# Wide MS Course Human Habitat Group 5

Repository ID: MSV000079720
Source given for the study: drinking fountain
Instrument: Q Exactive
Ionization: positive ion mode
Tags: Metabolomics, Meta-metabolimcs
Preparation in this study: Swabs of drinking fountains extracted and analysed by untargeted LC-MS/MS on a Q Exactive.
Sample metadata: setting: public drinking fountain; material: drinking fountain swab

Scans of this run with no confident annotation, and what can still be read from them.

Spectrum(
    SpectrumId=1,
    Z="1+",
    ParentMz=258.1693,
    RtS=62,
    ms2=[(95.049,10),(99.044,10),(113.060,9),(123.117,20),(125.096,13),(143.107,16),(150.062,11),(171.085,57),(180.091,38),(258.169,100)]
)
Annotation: Best ion formula, uncertain: C13H24NO4+. A better scan would help confirm this.
Fragment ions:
- m/z 95.049 C6H7O+
- m/z 99.044 C5H7O2+
- m/z 113.060 C6H9O2+
- m/z 123.117 C9H15+
- m/z 143.107 C8H15O2+
- m/z 258.169 precursor

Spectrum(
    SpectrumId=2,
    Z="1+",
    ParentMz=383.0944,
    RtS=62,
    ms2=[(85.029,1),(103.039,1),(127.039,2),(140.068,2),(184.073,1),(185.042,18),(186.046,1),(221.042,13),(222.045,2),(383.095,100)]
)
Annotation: Likely Benzoic acid + 1O, 2MeO, O-Hex, COc1cc(C(=O)OC2OC(CO)C(O)C(O)C2O)cc(OC)c1O or a close isomer (C15H20O10, [M+Na]+).
Ranked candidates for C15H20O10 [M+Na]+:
- Benzoic acid + 1O, 2MeO, O-Hex, COc1cc(C(=O)OC2OC(CO)C(O)C(O)C2O)cc(OC)c1O: 0.13
- Glucosyringic acid, COc1cc(C(=O)O)cc(OC)c1OC1OC(CO)C(O)C(O)C1O: 0.04
- not listed: 0.83
Fragment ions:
- m/z 85.029 C4H5O2+
- m/z 103.039 C4H7O3+
- m/z 127.039 C6H7O3+
- m/z 185.042 C6H10NaO5+
- m/z 221.042 C9H10NaO5+
- m/z 383.095 precursor

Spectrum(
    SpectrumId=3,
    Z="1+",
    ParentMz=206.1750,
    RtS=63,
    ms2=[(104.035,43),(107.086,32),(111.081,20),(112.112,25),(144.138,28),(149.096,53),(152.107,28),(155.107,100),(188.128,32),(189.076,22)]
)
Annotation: Best ion formula, uncertain: C10H24NO3+. Some main peaks are unassigned, so the spectrum may be mixed.
